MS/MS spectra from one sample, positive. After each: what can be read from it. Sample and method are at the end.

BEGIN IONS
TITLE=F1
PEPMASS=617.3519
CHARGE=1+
70.0653 100 C4H8N+
72.0809 22 C4H10N+
86.0964 59 C5H12N+
89.0596 68
114.0661 22 C4H8N3O+
116.0704 25 C5H10NO2+
129.1024 19 C6H13N2O+
133.0857 34
244.0921 30 C9H14N3O5+
315.1292 26 C12H19N4O6+
END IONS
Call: Best ion formula, uncertain: C32H49N4O8+. This ion alone may not settle the call. Estimated probability 0.62. RT 2.8 min.

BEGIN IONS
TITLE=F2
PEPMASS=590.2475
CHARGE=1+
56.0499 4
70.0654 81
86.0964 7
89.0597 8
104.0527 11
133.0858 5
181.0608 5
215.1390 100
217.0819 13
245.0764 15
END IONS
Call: By mass alone: 89.0597 C4H9O2+, 86.0964 C5H12N+, 70.0654 C4H8N+. Often a marker: 70.0654 (proline immonium); isomers are possible. RT 2.8 min.

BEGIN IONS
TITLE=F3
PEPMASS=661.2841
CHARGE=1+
70.0653 51 C4H8N+
86.0964 88 C5H12N+
89.0596 9 C4H9O2+
133.0858 6
185.0555 6 C7H9N2O4+
187.1075 100 C8H15N2O3+
203.0660 6 C7H11N2O5+
231.0608 16 C8H11N2O6+
316.1487 6
344.1451 31
END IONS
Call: Best ion formula, uncertain: C27H45N6O11S+. Estimated probability 0.58. RT 2.7 min.
Candidates for C27H44N6O11S [M+H]+, with the chance of each: CCC(C)C(NC(=O)C(CC(=O)O)NC(=O)C(N)CC(=O)O)C(=O)NC(C(=O)N1CCCC1C(=O)NC(CS)C(=O)O)C(C)C, p=0.31; not listed, p=0.69

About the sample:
Organism or sample type: Homo sapiens
Mass spectrometer: Q Exactive
Study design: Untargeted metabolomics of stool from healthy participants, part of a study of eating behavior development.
Run details: method: C18 RP-UHPLC, Q Exactive, positive mode; clinical group: healthy; material: stool; extract: ethanol-water (9:1)
Study: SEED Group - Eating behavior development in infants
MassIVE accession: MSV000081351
